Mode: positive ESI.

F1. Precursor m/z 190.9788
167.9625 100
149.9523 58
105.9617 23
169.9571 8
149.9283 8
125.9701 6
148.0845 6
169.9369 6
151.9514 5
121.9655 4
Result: Reads as inorganic or metal-containing ion. Confidence 0.80. Observed at 620 s.

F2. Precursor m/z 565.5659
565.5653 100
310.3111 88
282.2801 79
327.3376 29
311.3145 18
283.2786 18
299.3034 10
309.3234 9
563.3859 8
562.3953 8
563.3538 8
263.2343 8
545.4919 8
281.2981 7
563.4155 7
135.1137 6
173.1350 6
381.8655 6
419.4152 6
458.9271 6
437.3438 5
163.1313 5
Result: Ion formula probably C36H73N2O2+. A better scan would help confirm this. Observed at 756 s.

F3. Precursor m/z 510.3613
341.3058 100 (C24H39N+•)
142.0263 99 (C6H6O4+•)
510.3572 92 (C29H52NO4S+ (precursor))
369.3483 43
492.3523 17
342.3121 14
370.3468 12 (C26H44N+)
374.2575 12
135.1167 11 (C10H15+)
119.0839 9
507.3825 9
338.3506 7
493.3454 6
449.3084 6 (C27H45O3S+)
85.0995 6
173.0191 6
155.0105 6
477.3056 6
374.7570 6
247.0557 5
263.0754 5
372.3641 5
Result: Ion formula probably C29H52NO4S+. A better scan would help confirm this. Confidence 0.79. Observed at 560 s.

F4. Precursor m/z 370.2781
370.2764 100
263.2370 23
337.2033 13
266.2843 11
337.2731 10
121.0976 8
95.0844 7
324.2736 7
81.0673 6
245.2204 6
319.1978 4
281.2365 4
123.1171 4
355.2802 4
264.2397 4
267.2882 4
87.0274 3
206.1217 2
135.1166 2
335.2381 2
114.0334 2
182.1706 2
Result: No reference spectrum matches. No confident formula. Small ions: 135.1166 C10H15+. Observed at 552 s.

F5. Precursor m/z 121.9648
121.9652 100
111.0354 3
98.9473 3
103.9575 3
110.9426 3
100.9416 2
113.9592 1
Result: Reads as inorganic or metal-containing ion. Confidence 0.65. Observed at 643 s.

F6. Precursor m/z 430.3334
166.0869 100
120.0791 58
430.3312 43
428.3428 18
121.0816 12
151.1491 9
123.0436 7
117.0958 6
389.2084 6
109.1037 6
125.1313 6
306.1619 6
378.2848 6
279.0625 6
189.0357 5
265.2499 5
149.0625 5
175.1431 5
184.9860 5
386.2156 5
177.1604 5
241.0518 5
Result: Ion formula probably C27H44NO3+. Observed at 631 s.

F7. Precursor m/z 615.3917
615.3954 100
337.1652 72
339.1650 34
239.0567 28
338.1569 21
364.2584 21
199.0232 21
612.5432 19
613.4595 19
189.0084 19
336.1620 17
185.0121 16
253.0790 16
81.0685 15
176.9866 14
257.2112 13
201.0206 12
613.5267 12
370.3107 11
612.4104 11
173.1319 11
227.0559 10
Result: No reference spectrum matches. No confident formula. Small ions: 173.1319 C13H17+. Observed at 740 s.

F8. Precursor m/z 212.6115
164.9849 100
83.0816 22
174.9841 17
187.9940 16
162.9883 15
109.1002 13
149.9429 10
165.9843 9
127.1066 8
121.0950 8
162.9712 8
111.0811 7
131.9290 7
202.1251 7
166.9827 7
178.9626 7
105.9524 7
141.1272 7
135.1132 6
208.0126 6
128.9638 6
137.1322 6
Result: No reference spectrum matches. No confident formula. Observed at 535 s.

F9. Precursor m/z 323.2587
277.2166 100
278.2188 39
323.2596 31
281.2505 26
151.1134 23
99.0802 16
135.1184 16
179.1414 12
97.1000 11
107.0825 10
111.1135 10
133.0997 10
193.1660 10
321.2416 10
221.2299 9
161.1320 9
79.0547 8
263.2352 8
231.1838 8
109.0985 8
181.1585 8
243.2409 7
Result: The ion is C20H35O3+. Observed at 592 s.

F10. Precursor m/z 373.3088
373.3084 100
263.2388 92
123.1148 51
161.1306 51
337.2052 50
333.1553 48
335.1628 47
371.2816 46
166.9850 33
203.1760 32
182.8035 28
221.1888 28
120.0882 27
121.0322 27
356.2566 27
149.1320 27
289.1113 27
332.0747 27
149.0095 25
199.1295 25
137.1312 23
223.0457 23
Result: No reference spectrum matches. No confident formula. Small ions: 149.1320 C11H17+. Observed at 563 s.

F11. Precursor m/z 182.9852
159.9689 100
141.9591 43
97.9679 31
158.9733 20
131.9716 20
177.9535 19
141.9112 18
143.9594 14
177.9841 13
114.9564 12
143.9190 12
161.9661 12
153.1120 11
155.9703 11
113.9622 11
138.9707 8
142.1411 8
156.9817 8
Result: Reads as inorganic or metal-containing ion. Confidence 0.80. Observed at 578 s.

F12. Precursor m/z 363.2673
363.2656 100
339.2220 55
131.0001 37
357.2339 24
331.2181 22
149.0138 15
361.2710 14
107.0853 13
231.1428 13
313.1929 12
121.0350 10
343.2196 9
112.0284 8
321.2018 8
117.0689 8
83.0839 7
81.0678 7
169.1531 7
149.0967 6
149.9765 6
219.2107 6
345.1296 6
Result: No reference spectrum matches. No confident formula. Small ions: 117.0689 C9H9+, 107.0853 C8H11+. Observed at 585 s.

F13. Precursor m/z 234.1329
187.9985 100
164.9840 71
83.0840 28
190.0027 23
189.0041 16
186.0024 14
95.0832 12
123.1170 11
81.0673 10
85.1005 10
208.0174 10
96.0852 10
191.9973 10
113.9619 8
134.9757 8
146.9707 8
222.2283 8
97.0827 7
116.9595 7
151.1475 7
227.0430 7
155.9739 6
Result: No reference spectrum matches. No confident formula. Small ions: 123.1170 C9H15+, 85.1005 C6H13+. Observed at 571 s.

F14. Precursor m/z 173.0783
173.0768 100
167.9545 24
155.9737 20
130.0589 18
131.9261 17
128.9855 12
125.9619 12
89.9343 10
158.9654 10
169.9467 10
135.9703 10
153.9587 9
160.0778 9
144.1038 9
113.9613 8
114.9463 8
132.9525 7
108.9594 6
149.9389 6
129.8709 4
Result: Reads as inorganic or metal-containing ion. A better scan would help confirm this. Confidence 0.72. Observed at 629 s.

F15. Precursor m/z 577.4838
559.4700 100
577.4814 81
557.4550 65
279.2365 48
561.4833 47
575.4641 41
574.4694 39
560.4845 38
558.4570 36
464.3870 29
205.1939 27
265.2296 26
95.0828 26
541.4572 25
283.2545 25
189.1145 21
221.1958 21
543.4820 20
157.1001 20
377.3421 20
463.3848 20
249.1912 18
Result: Ion formula probably C36H65O5+. Observed at 709 s.

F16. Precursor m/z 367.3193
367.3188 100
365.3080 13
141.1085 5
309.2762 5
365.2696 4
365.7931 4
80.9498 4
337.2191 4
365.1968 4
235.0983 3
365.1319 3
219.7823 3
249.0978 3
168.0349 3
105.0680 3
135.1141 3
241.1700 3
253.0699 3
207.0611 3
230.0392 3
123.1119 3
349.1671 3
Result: Ion formula probably C21H44NaO3+. A better scan would help confirm this. Observed at 675 s.

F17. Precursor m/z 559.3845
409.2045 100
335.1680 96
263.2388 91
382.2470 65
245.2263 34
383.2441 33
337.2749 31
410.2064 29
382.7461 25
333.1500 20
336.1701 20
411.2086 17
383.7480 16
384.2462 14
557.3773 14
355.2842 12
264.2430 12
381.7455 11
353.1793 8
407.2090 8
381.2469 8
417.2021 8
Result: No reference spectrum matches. No confident formula. Observed at 557 s.

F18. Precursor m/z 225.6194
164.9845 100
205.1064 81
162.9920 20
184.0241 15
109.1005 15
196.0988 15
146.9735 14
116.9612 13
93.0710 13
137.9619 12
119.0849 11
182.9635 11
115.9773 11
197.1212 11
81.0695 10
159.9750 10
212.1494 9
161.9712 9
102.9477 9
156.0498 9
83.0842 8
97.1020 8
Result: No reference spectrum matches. No confident formula. Observed at 558 s.

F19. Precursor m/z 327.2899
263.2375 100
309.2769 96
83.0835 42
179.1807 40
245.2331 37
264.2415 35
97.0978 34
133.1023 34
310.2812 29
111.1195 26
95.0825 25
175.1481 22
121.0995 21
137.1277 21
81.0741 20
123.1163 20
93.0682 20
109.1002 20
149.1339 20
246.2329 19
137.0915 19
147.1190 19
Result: The ion is C20H39O3+. Some main peaks are unassigned, so the spectrum may be mixed. Observed at 594 s.

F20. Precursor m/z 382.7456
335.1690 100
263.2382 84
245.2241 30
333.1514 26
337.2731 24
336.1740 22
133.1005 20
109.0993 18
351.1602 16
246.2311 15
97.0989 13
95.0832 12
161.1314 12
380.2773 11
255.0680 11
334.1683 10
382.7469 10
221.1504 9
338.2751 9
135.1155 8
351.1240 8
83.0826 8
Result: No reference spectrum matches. No confident formula. Small ions: 161.1314 C12H17+, 133.1005 C10H13+. Observed at 559 s.

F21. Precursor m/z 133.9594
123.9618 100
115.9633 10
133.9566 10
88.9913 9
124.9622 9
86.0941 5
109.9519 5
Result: Reads as inorganic or metal-containing ion. A better scan would help confirm this. Confidence 0.78. Observed at 701 s.

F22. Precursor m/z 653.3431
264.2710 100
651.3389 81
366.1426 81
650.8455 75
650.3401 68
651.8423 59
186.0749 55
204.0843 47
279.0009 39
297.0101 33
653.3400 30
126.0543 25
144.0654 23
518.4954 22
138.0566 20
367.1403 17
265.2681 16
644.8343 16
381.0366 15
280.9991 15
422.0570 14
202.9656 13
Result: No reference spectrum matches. No confident formula. Small ions: 144.0654 C6H10NO3+, 126.0543 C6H8NO2+. Observed at 667 s.

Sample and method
Sample origin: Mus musculus
Mass spectrometer: maXis
Preparation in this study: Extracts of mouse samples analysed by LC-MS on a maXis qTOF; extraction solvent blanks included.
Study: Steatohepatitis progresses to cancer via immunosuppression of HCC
